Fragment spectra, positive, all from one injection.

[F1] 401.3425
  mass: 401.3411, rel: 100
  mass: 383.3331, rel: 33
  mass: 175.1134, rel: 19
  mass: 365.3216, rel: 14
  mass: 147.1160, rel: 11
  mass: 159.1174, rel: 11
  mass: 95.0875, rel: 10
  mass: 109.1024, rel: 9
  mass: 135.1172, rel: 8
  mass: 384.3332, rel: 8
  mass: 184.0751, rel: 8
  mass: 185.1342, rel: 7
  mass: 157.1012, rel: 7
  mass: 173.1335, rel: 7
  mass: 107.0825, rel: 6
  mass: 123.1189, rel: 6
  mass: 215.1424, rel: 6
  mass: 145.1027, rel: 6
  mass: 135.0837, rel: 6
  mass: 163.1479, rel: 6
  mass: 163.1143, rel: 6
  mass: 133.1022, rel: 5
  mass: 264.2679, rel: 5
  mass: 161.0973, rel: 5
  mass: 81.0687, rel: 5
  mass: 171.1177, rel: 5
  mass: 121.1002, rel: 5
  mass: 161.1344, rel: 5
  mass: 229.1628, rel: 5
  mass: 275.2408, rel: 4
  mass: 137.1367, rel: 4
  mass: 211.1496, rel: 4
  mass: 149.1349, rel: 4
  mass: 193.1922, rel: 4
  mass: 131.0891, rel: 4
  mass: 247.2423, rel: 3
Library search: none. Candidate ion formulas, none certain: C27H45O2+ (51% of fragment height). Under C27H45O2+: peaks explained: 383.3331 C27H43O+, 175.1134 C12H15O+. Mass differences fit H2O to 383.3331, 2 H2O to 365.3216. tR 9.4 min.

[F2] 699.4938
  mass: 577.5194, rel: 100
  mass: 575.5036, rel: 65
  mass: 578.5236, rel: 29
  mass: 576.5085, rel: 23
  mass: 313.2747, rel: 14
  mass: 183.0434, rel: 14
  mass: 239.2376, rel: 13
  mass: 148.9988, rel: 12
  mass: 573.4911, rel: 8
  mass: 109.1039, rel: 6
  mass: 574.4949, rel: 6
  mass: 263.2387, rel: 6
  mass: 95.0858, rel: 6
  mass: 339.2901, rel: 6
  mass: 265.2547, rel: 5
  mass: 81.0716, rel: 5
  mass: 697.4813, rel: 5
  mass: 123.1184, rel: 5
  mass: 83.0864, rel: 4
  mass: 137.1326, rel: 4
Ion formula probably C39H72O8P+. This ion alone may not settle the call. tR 9.8 min.

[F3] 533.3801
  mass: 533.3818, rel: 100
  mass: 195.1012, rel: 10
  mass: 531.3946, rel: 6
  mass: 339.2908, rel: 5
C30H54NaO6+; most likely C30H54O6 as [M+Na]+. No structure assigned. Likely class: Glycerolipids. This scan alone may not settle the call. tR 9.7 min.

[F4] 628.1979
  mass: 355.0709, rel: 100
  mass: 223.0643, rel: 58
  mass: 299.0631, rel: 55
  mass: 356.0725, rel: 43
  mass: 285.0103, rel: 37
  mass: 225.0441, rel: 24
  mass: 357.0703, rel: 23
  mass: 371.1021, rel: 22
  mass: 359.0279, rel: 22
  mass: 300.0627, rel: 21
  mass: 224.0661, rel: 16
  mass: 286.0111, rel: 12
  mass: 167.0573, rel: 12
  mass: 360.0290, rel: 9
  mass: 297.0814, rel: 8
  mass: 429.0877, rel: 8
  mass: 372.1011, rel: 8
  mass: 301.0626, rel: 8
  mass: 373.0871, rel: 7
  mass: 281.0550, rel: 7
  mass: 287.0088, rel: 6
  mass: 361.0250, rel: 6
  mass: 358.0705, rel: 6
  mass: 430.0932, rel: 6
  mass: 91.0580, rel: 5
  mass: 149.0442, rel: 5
Reads as siloxane background ion. tR 9.5 min.

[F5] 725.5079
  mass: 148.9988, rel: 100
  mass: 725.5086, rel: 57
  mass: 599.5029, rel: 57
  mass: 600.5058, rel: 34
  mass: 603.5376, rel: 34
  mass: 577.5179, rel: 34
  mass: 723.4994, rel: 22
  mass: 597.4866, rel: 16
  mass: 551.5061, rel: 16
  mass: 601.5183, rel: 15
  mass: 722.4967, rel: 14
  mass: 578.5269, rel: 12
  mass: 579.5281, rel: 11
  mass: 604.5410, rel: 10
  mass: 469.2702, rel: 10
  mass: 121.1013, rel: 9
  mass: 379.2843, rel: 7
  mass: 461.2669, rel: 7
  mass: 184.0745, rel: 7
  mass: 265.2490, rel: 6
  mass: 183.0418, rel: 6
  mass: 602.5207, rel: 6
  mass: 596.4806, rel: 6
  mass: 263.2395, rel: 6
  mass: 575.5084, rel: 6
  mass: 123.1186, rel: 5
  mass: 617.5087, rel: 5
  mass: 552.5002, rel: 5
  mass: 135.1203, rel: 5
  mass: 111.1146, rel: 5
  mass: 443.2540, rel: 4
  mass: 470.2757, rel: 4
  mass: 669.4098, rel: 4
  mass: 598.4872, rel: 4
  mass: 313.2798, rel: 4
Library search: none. Candidate ion formulas, none certain: C39H75NaO8P+ (92% of fragment height). Fragments with one fitting formula: 121.1013 C9H13+. tR 8.6 min.

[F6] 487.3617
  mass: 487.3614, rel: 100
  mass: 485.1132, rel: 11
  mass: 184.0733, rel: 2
Ion formula probably C25H52NaO7+. This ion alone may not settle the call. tR 8.3 min.

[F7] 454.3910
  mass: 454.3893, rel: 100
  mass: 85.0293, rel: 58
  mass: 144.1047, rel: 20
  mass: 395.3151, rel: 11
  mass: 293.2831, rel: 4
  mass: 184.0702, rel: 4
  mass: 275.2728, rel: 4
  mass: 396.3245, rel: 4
The ion is C27H52NO4+. Likely class: Fatty Acyls. This scan alone may not settle the call. tR 8.2 min.

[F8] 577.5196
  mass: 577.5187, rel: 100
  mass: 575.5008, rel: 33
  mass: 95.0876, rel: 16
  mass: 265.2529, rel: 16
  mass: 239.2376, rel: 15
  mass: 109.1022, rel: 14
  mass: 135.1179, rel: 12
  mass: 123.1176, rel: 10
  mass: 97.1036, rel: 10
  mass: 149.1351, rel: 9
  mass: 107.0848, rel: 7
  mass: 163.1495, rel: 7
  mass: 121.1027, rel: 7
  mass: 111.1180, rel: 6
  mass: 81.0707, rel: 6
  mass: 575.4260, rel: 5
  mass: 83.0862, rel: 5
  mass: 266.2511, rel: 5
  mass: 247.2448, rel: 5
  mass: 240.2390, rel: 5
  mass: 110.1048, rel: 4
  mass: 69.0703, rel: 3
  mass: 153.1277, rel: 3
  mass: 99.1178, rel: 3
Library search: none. No formula scored well. Fragments with one fitting formula: 163.1495 C12H19+, 135.1179 C10H15+, 123.1176 C9H15+, 111.1180 C8H15+, 109.1022 C8H13+, 83.0862 C6H11+, 81.0707 C6H9+, 69.0703 C5H9+. tR 9.9 min.

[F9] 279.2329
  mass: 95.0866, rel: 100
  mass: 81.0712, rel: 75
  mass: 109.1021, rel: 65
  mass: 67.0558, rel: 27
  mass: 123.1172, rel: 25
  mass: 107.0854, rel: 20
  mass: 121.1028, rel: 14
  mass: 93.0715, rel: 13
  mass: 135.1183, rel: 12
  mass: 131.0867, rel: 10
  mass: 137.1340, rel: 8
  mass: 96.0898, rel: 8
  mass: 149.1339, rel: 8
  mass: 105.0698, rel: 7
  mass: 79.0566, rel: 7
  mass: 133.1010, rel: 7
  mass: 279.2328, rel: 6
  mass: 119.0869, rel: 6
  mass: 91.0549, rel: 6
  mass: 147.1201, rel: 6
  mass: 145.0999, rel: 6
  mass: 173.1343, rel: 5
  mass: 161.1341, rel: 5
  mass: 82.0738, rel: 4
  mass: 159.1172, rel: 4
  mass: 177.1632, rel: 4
Fragment formulas: 123.1172 C9H15+, 109.1021 C8H13+, 95.0866 C7H11+, 81.0712 C6H9+. Probably FA 18:3, C18H30O2, as [M+H]+. tR 8.2 min.

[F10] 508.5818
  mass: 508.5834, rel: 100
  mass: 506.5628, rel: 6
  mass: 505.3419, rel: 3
Ion formula probably C35H74N+. This scan alone may not settle the call. tR 9.3 min.

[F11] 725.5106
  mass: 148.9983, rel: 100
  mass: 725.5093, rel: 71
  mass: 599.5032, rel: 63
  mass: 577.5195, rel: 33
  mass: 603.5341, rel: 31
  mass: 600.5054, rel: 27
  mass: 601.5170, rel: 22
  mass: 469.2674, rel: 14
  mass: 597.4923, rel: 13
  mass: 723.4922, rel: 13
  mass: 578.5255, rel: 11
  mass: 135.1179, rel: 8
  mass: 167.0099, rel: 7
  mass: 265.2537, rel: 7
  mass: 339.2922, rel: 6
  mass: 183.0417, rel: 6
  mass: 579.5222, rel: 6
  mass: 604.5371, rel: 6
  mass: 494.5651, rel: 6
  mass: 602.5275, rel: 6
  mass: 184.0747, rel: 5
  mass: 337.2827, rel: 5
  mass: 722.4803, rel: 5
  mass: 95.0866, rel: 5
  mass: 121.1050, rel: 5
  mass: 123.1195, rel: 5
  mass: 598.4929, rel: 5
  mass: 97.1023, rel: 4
Main product ions: 599.5032 C37H68NaO4+, 148.9983 C2H7NaO4P+. C39H75NaO8P+; most likely C39H75O8P as [M+Na]+. No structure assigned. Likely class: Glycerophospholipids. tR 9.3 min.
Structure candidates for C39H75O8P [M+Na]+, most likely first: 1-palmitoyl-2-oleoyl-glycero-3-phosphoethanol, CCCCCCCCC=CCCCCCCCC(=O)OC(COC(=O)CCCCCCCCCCCCCCC)COP(=O)(O)OCC (0.30) | CCCCCCCCC=CCCCCCCCC(=O)OCC(COP(=O)(O)OCC)OC(=O)CCCCCCCCCCCCCCC (0.11) | other (0.59)

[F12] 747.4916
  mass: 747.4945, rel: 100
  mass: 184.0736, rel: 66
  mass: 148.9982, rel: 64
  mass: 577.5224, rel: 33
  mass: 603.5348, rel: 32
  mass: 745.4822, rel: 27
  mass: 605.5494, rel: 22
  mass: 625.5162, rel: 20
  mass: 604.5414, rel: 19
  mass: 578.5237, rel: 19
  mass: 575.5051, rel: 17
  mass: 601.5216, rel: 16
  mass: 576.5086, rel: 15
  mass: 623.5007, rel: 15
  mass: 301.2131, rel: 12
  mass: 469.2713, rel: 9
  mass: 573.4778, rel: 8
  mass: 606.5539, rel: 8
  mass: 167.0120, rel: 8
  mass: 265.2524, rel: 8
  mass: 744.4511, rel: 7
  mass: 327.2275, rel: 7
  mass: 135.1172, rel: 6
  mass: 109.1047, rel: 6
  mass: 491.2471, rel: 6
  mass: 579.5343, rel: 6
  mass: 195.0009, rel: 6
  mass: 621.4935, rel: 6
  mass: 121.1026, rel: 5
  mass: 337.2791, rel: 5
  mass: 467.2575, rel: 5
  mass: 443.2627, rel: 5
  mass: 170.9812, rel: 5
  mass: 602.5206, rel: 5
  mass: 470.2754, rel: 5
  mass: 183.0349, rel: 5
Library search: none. No formula scored well. Fragments with one fitting formula: 135.1172 C10H15+, 121.1026 C9H13+. tR 9.4 min.

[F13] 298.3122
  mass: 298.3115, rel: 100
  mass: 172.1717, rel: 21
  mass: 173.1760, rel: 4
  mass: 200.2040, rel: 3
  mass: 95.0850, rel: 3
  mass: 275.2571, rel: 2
The ion is C19H40NO+. This scan alone may not settle the call. tR 8.9 min.

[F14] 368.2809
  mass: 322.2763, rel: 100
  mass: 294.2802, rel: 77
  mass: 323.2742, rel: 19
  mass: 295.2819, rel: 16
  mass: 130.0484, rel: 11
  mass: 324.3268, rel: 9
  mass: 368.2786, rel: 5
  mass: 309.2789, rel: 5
Ion formula probably C21H38NO4+. This ion alone may not settle the call. tR 8.0 min.

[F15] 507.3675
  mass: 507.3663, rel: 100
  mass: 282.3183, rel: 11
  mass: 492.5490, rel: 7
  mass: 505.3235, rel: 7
The ion is C28H52NaO6+. This scan alone may not settle the call. tR 9.6 min.

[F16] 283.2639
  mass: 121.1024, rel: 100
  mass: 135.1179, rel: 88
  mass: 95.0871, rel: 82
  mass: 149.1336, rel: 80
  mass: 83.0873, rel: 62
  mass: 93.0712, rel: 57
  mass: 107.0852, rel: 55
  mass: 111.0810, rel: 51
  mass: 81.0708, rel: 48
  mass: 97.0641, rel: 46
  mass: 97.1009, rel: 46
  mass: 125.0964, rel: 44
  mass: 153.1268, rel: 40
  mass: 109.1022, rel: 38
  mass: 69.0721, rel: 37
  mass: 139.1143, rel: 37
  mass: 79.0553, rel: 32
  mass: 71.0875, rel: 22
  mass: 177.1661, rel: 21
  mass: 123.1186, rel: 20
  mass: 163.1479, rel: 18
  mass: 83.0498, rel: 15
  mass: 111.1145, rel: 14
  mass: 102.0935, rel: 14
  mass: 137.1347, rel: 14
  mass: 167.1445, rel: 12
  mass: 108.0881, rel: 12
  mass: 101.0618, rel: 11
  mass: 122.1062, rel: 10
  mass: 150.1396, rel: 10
The ion is C18H35O2+. This scan alone may not settle the call. tR 9.0 min.

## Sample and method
Source given for the study: food metagenome
MS platform: maXis
Method: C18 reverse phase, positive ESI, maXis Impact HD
Extract: ethanol-water
Material: food
Data set: GFOP - Food - Plate1-26;28
